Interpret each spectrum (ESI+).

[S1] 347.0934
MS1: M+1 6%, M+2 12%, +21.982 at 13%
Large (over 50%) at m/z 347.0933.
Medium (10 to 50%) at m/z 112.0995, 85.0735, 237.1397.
Ion formula C10H23N2O7S2+; adduct and structure open. A better scan would help confirm this. It comes off at 11.2 min. Energy setting: 50.

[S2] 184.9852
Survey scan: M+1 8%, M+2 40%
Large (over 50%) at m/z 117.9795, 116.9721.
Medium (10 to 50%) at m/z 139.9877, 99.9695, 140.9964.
Reads as inorganic or metal-containing ion. Estimated probability 0.80. It comes off at 11.2 min. Energy setting: 50.

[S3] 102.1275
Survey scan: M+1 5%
Large (over 50%) at m/z 102.1276 [precursor].
Medium (10 to 50%) at m/z 74.0963 [C4H12N+ loss of C2H4].
Small (up to 10%) at m/z 46.0650 [C2H8N+ loss of C4H8], 58.0652 [C3H8N+ loss of C3H8], 71.9631.
[M+H]+ of C6H15N, probably Triethylamine, CCN(CC)CC. Likely class: Organonitrogen compounds. Estimated probability 0.71. It comes off at 11.2 min. Energy setting: 50.
Structure candidates for C6H15N [M+H]+, most likely first: Triethylamine, CCN(CC)CC: 0.71; something else: 0.29

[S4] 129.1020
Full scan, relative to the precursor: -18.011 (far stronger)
Large (over 50%) at m/z 129.1019 [precursor], 112.0993.
Medium (10 to 50%) at m/z 83.0603 [C4H7N2+ loss of C2H6O], 83.0691, 125.9945.
Likely formula C6H12N2O ([M+H]+, ion C6H13N2O+). Estimated probability 0.76. It comes off at 11.2 min. Energy setting: 50.
Structure candidates for C6H12N2O [M+H]+, most likely first: N-(3,4,5,6-tetrahydro-2H-azepin-7-yl)hydroxylamine, ONC1=NCCCCC1: 0.28; 1-oxido-2-aza-1-azoniabicyclo[2.2.2]octane, [O-][N+]12CCC(CC1)CN2: 0.05; CC1=NNC(C)(CO)C1 (in silico): 0.03; something else: 0.64

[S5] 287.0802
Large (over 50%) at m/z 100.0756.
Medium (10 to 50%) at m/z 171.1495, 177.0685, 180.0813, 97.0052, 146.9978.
Tentative composition C9H21O6P2+. A better scan would help confirm this. Much of the strong signal is not assigned to this ion. The spectrum may be mixed. It comes off at 11.2 min. Energy setting: 50.

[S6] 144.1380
Large (over 50%) at m/z 72.0806 [C4H10N+ loss of C4H8O].
Medium (10 to 50%) at m/z 72.0764, 55.0542 [C4H7+ loss of C4H11NO], 116.8781.
Likely formula C8H17NO ([M+H]+, ion C8H18NO+). Estimated probability 0.79. The spectrum may be mixed. It comes off at 11.2 min. Energy setting: 50.

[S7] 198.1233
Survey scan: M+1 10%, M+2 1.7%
Large (over 50%) at m/z 95.0602 [C5H7N2+].
Medium (10 to 50%) at m/z 60.0807 [C3H10N+ protonated trimethylamine], 154.1343 [C8H16N3+ loss of CO2].
Small (up to 10%) at m/z 68.0496 [C4H6N+].
[M+H]+ of C9H15N3O2, probably Hercynine, C[N+](C)(C)C(Cc1cnc[nH]1)C(=O)[O-]. Likely class: Carboxylic acids and derivatives. Estimated probability 0.71. It comes off at 11.2 min. Energy setting: 50.
Structure candidates for C9H15N3O2 [M+H]+, most likely first: Hercynine, C[N+](C)(C)C(Cc1cnc[nH]1)C(=O)[O-]: 0.71; something else: 0.29

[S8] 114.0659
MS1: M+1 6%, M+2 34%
Large (over 50%) at m/z 114.0659 [precursor], 44.0494 [C2H6N+ loss of C2H2N2O].
Medium (10 to 50%) at m/z 72.0807.
Small (up to 10%) at m/z 86.0715 [C3H8N3+ loss of CO], 70.0652, 86.0606.
[M+H]+ of C4H7N3O, probably Creatinine, CN1CC(=O)NC1=N. Likely class: Carboxylic acids and derivatives. Estimated probability 0.87. It comes off at 11.2 min. Energy setting: 50.
Structure candidates for C4H7N3O [M+H]+, most likely first: Creatinine, CN1CC(=O)NC1=N: 0.87; something else: 0.13

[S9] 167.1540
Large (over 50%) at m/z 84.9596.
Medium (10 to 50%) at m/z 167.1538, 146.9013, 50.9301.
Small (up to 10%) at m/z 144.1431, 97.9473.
Tentative composition C10H19N2+. Much of the strong signal is not assigned to this ion. The spectrum may be mixed. It comes off at 11.2 min. Energy setting: 50.

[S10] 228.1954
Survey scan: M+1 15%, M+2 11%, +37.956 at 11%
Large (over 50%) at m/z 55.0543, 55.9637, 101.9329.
Ion formula C13H26NO2+; adduct and structure open. It comes off at 11.2 min. Energy setting: 50.

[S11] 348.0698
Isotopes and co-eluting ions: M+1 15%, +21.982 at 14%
Large (over 50%) at m/z 136.0613 [C5H6N5+].
Medium (10 to 50%) at m/z 268.2244, 152.8720, 210.0614, 121.8794.
Likely formula C10H14N5O7P ([M+H]+, ion C10H15N5O7P+). Estimated probability 0.76. It comes off at 11.2 min. Energy setting: 50.
Structure candidates for C10H14N5O7P [M+H]+, most likely first: 2'-Adenylic acid, Nc1ncnc2c1ncn2C1OC(CO)C(O)C1OP(=O)(O)O: 0.30; something else: 0.70

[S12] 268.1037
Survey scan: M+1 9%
Large (over 50%) at m/z 136.0613 [C5H6N5+].
Medium (10 to 50%) at m/z 229.9956, 118.1481, 84.8897.
Tentative composition C10H14N5O4+. Estimated probability 0.84. It comes off at 11.2 min. Energy setting: 50.
Structure candidates for C10H13N5O4 [M+H]+, most likely first: 2-(hydroxymethyl)-5-(2-imino-1H-purin-9-yl)oxolane-3,4-diol, N=c1nc2c(c[nH]1)ncn2C1OC(CO)C(O)C1O: 0.16; Adenosine, Nc1ncnc2c1ncn2C1OC(CO)C(O)C1O: 0.06; 2-(6-aminopurin-9-yl)oxane-3,4,5-triol, Nc1ncnc2c1ncn2C1OCC(O)C(O)C1O: 0.04; something else: 0.74

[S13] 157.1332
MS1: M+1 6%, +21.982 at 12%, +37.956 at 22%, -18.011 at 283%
Large (over 50%) at m/z 113.1077 [C6H13N2+ loss of C2H4O], 70.0653 [C4H8N+ loss of C4H9NO], 50.0295, 107.0357.
Likely formula C8H16N2O ([M+H]+, ion C8H17N2O+). Estimated probability 0.79. It comes off at 11.2 min. Energy setting: 50.

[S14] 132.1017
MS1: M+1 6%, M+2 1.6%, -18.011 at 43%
Large (over 50%) at m/z 86.0964 [C5H12N+ loss of CH2O2].
Medium (10 to 50%) at m/z 44.0495 [C2H6N+ loss of C4H8O2], 69.0700 [C5H9+ loss of CH5NO2].
Small (up to 10%) at m/z 58.0487.
Likely Leucine, CC(C)CC(N)C(=O)O or a close isomer (C6H13NO2, [M+H]+). Likely class: Carboxylic acids and derivatives. Estimated probability 0.81. It comes off at 11.2 min. Energy setting: 50.
Structure candidates for C6H13NO2 [M+H]+, most likely first: Leucine, CC(C)CC(N)C(=O)O: 0.81; something else: 0.19

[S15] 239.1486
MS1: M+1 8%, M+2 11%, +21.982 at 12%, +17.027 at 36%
Large (over 50%) at m/z 89.0596 [C4H9O2+].
Medium (10 to 50%) at m/z 172.8311, 188.9043.
[M+H]+ of C10H22O6; best candidate, uncertain: pentaethylene glycol, OCCOCCOCCOCCOCCO. Estimated probability 0.51. It comes off at 11.2 min. Energy setting: 50.
Structure candidates for C10H22O6 [M+H]+, most likely first: pentaethylene glycol, OCCOCCOCCOCCOCCO: 0.51; something else: 0.49

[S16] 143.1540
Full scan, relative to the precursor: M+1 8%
Large (over 50%) at m/z 100.1120 [C6H14N+ loss of C2H5N].
Medium (10 to 50%) at m/z 72.0810 [C4H10N+ loss of C4H9N], 126.8587, 97.0465, 70.8909.
Likely formula C8H18N2 ([M+H]+, ion C8H19N2+). Estimated probability 0.88. It comes off at 11.2 min. Energy setting: 50.

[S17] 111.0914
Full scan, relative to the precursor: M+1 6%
Large (over 50%) at m/z 111.0915 [precursor].
Medium (10 to 50%) at m/z 70.0650 [C4H8N+ loss of C2H3N].
Small (up to 10%) at m/z 42.0338 [C2H4N+ loss of C4H7N].
Ion formula C6H11N2+; adduct and structure open. A better scan would help confirm this. Estimated probability 0.97. It comes off at 11.2 min. Energy setting: 50.

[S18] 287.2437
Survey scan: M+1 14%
Large (over 50%) at m/z 100.0755 [C5H10NO+].
Medium (10 to 50%) at m/z 171.1489 [C9H19N2O+].
Small (up to 10%) at m/z 177.0677, 180.0807, 97.0050, 58.0652 [C3H8N+].
[M+H]+ of C14H30N4O2; best candidate, uncertain: N1,N12-Diacetylspermine, CC(=O)NCCCNCCCCNCCCNC(C)=O. Estimated probability 0.67. It comes off at 11.2 min. Energy setting: 50.
Structure candidates for C14H30N4O2 [M+H]+, most likely first: N1,N12-Diacetylspermine, CC(=O)NCCCNCCCCNCCCNC(C)=O: 0.67; something else: 0.33

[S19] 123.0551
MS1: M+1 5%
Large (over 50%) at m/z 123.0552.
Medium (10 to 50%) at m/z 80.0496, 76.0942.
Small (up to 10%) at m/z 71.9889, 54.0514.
Likely formula C6H6N2O ([M+H]+, ion C6H7N2O+). It comes off at 11.2 min. Energy setting: 50.

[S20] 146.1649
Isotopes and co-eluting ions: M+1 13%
Large (over 50%) at m/z 72.0807 [C4H10N+ loss of C3H10N2].
Medium (10 to 50%) at m/z 58.0652 [C3H8N+ loss of C4H12N2], 112.1121, 84.0806.
Small (up to 10%) at m/z 109.9359.
Likely spermidine, NCCCCNCCCN or a close isomer (C7H19N3, [M+H]+). Likely class: Organonitrogen compounds. Estimated probability 0.84. It comes off at 11.2 min. Energy setting: 50.
Structure candidates for C7H19N3 [M+H]+, most likely first: spermidine, NCCCCNCCCN: 0.49; something else: 0.51

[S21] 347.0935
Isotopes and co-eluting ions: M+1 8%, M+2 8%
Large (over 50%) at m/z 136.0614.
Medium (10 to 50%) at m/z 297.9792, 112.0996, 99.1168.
Ion formula C10H23N2O7S2+; adduct and structure open. A better scan would help confirm this. It comes off at 11.2 min. Energy setting: 50.

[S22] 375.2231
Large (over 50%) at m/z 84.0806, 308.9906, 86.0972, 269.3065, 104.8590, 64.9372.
Ion formula C16H31N4O6+; adduct and structure open. A better scan would help confirm this. Much of the strong signal is not assigned to this ion. The spectrum may be mixed. It comes off at 11.2 min. Energy setting: 50.

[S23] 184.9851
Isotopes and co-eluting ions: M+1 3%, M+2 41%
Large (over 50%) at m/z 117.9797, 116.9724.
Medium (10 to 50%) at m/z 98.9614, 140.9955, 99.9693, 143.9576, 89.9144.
Reads as inorganic or metal-containing ion. Estimated probability 0.80. It comes off at 11.2 min. Energy setting: 50.

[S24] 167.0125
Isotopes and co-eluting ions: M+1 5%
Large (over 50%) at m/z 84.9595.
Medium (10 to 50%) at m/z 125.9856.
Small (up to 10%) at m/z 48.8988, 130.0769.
Reads as inorganic or metal-containing ion. Estimated probability 0.65. It comes off at 11.3 min. Energy setting: 50.

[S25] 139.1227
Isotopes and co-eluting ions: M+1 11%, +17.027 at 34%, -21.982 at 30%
Large (over 50%) at m/z 139.1228 [precursor].
Medium (10 to 50%) at m/z 92.1103, 98.0967 [C6H12N+ loss of C2H3N], 111.0919 [C6H11N2+ loss of C2H4].
Small (up to 10%) at m/z 70.0650 [C4H8N+ loss of C4H7N], 42.0338 [C2H4N+ loss of C6H11N], 56.9649, 131.9492.
Ion formula C8H15N2+; adduct and structure open. Estimated probability 1.00. It comes off at 11.3 min. Energy setting: 50.

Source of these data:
Species: Homo sapiens (uninfected)
Instrument: Thermo Orbitrap Exploris 240
Time: 8 h
Health: uninfected
Material: red blood cells
Dose: 41 µM
This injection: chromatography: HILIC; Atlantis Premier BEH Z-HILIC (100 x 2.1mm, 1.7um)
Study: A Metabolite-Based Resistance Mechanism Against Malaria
